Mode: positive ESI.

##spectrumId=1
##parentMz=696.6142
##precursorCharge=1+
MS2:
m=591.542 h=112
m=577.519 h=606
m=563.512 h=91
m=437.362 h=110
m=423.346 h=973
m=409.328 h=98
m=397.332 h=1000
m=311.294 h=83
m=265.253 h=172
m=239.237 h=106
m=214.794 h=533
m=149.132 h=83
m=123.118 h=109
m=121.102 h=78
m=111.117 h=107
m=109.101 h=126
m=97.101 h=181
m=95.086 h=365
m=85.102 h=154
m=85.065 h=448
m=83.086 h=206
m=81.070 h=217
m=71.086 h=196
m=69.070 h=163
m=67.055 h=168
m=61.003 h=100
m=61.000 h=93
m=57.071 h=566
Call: Best ion formula, uncertain: C42H82NO6+. Retention time: 756 s.
Peak assignments: 57.071: C4H9+; 67.055: C5H7+; 69.070: C5H9+; 71.086: C5H11+; 81.070: C6H9+; 83.086: C6H11+; 85.065: C5H9O+; 85.102: C6H13+; 95.086: C7H11+; 97.101: C7H13+; 109.101: C8H13+; 111.117: C8H15+; 121.102: C9H13+; 123.118: C9H15+; 239.237: C16H31O+; 265.253: C18H33O+; 397.332: C24H45O4+; 577.519: C37H69O4+

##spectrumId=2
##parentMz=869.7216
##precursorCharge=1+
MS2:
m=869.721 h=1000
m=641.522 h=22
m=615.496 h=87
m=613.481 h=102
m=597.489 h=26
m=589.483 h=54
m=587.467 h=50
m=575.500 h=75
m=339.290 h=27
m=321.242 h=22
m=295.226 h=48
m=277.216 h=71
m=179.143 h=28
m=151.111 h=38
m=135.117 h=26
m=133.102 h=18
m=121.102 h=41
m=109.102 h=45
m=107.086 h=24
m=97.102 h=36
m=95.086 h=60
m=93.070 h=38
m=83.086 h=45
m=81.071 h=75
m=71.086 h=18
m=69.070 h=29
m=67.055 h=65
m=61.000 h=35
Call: Best ion formula, uncertain: C55H97O7+. Retention time: 758 s.
Peak assignments: 67.055: C5H7+; 69.070: C5H9+; 71.086: C5H11+; 81.071: C6H9+; 83.086: C6H11+; 93.070: C7H9+; 95.086: C7H11+; 97.102: C7H13+; 107.086: C8H11+; 109.102: C8H13+; 121.102: C9H13+; 133.102: C10H13+; 135.117: C10H15+; 151.111: C10H15O+; 179.143: C12H19O+; 277.216: C18H29O2+; 339.290: C21H39O3+; 587.467: C37H63O5+; 589.483: C37H65O5+; 597.489: C39H65O4+; 869.721: C55H97O7+ precursor

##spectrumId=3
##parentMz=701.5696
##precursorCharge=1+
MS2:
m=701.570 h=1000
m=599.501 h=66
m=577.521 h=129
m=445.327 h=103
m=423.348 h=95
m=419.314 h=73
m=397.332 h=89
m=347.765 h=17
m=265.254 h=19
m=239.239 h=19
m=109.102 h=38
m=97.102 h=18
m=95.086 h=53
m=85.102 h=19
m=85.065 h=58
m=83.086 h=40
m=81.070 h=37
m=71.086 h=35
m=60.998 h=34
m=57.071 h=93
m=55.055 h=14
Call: By mass alone: 109.102 C8H13+, 97.102 C7H13+, 95.086 C7H11+, 85.102 C6H13+, 85.065 C5H9O+, 83.086 C6H11+, 81.070 C6H9+, 71.086 C5H11+, 57.071 C4H9+, 55.055 C4H7+. Formula candidates: C39H77N2O8+ (93% of fragment height). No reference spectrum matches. Retention time: 758 s.

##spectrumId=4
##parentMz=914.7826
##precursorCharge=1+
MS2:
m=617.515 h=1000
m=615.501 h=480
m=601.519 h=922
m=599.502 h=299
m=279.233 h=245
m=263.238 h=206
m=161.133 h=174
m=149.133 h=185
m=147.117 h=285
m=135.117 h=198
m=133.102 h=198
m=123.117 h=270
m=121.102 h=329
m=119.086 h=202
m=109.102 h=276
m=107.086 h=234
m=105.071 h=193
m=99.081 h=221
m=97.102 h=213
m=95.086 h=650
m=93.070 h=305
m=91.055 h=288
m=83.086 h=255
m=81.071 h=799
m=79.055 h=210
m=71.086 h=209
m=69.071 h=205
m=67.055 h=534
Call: Best ion formula, uncertain: C57H104NO7+. Retention time: 766 s.
Peak assignments: 67.055: C5H7+; 69.071: C5H9+; 71.086: C5H11+; 79.055: C6H7+; 81.071: C6H9+; 83.086: C6H11+; 91.055: C7H7+; 93.070: C7H9+; 95.086: C7H11+; 97.102: C7H13+; 99.081: C6H11O+; 105.071: C8H9+; 107.086: C8H11+; 109.102: C8H13+; 119.086: C9H11+; 121.102: C9H13+; 123.117: C9H15+; 133.102: C10H13+; 135.117: C10H15+; 147.117: C11H15+; 149.133: C11H17+; 161.133: C12H17+; 263.238: C18H31O+; 279.233: C18H31O2+; 615.501: C39H67O5+; 617.515: C39H69O5+

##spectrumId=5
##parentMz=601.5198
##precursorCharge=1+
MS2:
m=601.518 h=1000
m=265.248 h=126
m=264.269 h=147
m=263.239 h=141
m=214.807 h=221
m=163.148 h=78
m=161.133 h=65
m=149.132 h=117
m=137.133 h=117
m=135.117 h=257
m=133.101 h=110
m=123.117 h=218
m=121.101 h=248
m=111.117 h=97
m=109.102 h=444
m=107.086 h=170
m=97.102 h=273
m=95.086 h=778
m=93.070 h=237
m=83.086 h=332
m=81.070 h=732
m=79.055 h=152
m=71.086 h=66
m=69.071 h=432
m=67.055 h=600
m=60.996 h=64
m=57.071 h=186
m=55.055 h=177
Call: Likely formula C39H70O5 ([M+H-H2O]+, ion C39H69O4+). Retention time: 769 s.
Peak assignments: 55.055: C4H7+; 57.071: C4H9+; 67.055: C5H7+; 69.071: C5H9+; 71.086: C5H11+; 79.055: C6H7+; 81.070: C6H9+; 83.086: C6H11+; 93.070: C7H9+; 95.086: C7H11+; 97.102: C7H13+; 107.086: C8H11+; 109.102: C8H13+; 111.117: C8H15+; 121.101: C9H13+; 123.117: C9H15+; 133.101: C10H13+; 135.117: C10H15+; 137.133: C10H17+; 161.133: C12H17+; 163.148: C12H19+; 263.239: C18H31O+; 601.518: C39H69O4+ precursor

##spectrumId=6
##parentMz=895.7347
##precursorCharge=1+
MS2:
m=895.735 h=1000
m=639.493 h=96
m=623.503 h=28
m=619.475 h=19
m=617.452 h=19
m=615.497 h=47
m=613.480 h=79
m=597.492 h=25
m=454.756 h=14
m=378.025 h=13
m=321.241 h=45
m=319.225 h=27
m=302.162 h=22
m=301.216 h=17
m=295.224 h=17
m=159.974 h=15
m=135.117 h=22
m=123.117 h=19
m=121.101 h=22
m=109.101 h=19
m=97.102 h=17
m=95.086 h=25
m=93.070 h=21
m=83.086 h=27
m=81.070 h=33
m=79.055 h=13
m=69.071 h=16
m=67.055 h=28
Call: By mass alone: 135.117 C10H15+, 123.117 C9H15+, 121.101 C9H13+, 109.101 C8H13+, 97.102 C7H13+, 95.086 C7H11+, 93.070 C7H9+, 83.086 C6H11+, 81.070 C6H9+, 79.055 C6H7+, 69.071 C5H9+, 67.055 C5H7+. No formula scored well. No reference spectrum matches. Retention time: 773 s.

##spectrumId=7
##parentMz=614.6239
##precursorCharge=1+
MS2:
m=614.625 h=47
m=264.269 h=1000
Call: Best ion formula, uncertain: C42H80NO+. Retention time: 774 s.
Peak assignments: 264.269: C18H34N+; 614.625: C42H80NO+ precursor

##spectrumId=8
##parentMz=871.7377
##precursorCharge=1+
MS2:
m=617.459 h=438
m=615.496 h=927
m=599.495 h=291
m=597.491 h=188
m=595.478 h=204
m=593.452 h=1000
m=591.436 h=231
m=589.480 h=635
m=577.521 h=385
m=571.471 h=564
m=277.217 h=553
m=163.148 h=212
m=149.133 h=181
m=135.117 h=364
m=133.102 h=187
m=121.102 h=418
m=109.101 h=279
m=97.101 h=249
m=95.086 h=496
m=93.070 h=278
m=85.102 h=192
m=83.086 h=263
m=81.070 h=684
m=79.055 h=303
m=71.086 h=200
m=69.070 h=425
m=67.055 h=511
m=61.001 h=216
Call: Best ion formula, uncertain: C53H100NaO7+. The spectrum may be mixed. Retention time: 784 s.
Peak assignments: 67.055: C5H7+; 69.070: C5H9+; 71.086: C5H11+; 79.055: C6H7+; 81.070: C6H9+; 83.086: C6H11+; 85.102: C6H13+; 93.070: C7H9+; 95.086: C7H11+; 97.101: C7H13+; 109.101: C8H13+; 121.102: C9H13+; 133.102: C10H13+; 135.117: C10H15+; 149.133: C11H17+; 163.148: C12H19+; 277.217: C18H29O2+; 571.471: C35H64NaO4+; 589.480: C35H66NaO5+; 615.496: C37H68NaO5+

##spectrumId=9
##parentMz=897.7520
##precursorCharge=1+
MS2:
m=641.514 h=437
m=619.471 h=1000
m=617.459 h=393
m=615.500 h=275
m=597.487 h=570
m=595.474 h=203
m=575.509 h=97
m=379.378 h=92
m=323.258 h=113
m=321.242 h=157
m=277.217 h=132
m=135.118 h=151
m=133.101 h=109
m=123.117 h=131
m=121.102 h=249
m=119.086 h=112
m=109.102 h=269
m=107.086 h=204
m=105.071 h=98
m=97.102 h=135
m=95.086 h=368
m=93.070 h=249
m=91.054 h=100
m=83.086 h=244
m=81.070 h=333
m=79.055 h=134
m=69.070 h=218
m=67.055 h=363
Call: Composition C55H102NaO7+; not identified further. The spectrum may be mixed. Retention time: 785 s.
Peak assignments: 67.055: C5H7+; 69.070: C5H9+; 79.055: C6H7+; 81.070: C6H9+; 83.086: C6H11+; 91.054: C7H7+; 93.070: C7H9+; 95.086: C7H11+; 97.102: C7H13+; 105.071: C8H9+; 107.086: C8H11+; 109.102: C8H13+; 119.086: C9H11+; 121.102: C9H13+; 123.117: C9H15+; 133.101: C10H13+; 135.118: C10H15+; 277.217: C18H29O2+; 321.242: C18H34NaO3+; 323.258: C18H36NaO3+; 595.474: C37H64NaO4+; 597.487: C37H66NaO4+; 641.514: C39H70NaO5+

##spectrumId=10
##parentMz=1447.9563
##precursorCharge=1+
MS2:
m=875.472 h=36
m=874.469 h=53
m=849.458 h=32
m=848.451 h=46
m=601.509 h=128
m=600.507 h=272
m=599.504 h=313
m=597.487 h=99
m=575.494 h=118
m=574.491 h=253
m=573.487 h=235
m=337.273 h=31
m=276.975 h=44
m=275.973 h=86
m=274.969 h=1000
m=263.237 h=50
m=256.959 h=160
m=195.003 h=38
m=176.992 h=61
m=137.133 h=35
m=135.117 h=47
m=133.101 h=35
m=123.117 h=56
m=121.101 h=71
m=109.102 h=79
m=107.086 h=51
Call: Best ion formula, uncertain: C79H140NaO17P2+. What was isolated is the M+2 isotope of that ion. Retention time: 793 s.

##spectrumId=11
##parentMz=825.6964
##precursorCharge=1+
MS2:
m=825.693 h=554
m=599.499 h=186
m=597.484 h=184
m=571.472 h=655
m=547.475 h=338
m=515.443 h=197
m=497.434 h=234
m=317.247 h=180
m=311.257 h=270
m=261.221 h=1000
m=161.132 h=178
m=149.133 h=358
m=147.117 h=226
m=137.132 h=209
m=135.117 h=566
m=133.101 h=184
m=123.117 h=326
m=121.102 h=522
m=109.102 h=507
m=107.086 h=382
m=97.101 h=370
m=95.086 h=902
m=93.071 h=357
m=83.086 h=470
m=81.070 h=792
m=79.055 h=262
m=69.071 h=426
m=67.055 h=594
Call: By mass alone: 149.133 C11H17+, 135.117 C10H15+, 133.101 C10H13+, 123.117 C9H15+, 121.102 C9H13+, 109.102 C8H13+, 107.086 C8H11+, 97.101 C7H13+, 95.086 C7H11+, 93.071 C7H9+, 83.086 C6H11+, 81.070 C6H9+, 79.055 C6H7+, 69.071 C5H9+, 67.055 C5H7+. No formula scored well. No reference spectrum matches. Retention time: 801 s.

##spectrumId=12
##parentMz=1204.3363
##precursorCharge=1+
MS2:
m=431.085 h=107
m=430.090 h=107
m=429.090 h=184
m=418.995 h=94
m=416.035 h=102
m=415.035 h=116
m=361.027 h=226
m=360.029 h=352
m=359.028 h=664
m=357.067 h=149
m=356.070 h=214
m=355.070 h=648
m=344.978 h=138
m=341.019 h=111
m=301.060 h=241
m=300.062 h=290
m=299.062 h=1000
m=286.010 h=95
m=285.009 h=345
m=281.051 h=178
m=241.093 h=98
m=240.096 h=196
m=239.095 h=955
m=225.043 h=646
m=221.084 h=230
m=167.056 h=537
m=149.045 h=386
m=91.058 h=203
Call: By mass alone: 149.045 C5H9O5+. No formula scored well. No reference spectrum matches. Retention time: 801 s.

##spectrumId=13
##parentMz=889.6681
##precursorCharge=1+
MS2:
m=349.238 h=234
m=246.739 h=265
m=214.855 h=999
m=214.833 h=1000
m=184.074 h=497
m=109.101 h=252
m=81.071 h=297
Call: By mass alone: 109.101 C8H13+, 81.071 C6H9+. No formula scored well. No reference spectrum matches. Retention time: 804 s.

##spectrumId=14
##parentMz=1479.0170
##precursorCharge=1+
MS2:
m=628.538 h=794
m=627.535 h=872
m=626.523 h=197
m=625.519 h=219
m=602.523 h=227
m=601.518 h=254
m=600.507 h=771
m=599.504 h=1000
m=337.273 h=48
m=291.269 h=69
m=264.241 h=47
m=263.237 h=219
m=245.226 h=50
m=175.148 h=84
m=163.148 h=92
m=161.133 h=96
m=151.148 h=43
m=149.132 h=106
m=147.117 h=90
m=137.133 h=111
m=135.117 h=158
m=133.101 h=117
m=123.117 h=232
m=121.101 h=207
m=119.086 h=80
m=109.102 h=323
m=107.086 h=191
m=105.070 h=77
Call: Composition C83H147O17P2+; not identified further. What was isolated is the M+1 isotope of that ion. Retention time: 816 s.

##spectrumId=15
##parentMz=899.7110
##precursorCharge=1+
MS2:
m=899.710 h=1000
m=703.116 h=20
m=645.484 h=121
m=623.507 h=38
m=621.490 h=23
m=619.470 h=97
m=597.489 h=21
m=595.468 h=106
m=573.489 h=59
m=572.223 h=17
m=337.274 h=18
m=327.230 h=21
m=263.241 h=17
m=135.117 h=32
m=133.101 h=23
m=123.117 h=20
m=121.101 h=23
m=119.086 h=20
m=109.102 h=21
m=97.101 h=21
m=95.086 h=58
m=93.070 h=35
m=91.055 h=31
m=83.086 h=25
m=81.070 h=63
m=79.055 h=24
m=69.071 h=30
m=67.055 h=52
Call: Composition C57H96NaO6+; not identified further. Retention time: 816 s.
Peak assignments: 67.055: C5H7+; 69.071: C5H9+; 79.055: C6H7+; 81.070: C6H9+; 83.086: C6H11+; 91.055: C7H7+; 93.070: C7H9+; 95.086: C7H11+; 97.101: C7H13+; 109.102: C8H13+; 119.086: C9H11+; 121.101: C9H13+; 123.117: C9H15+; 133.101: C10H13+; 135.117: C10H15+; 327.230: C20H32NaO2+; 619.470: C39H64NaO4+; 621.490: C41H65O4+; 623.507: C41H67O4+; 899.710: C57H96NaO6+ precursor

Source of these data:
Organism: Mus musculus
MS platform: Thermo Q Exactive HF-X Orbitrap
Material: liver
Extract: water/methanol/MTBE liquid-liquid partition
Strain: C57BL/6J
Method: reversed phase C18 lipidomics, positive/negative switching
Genotype: p53 K316P mutant
Sample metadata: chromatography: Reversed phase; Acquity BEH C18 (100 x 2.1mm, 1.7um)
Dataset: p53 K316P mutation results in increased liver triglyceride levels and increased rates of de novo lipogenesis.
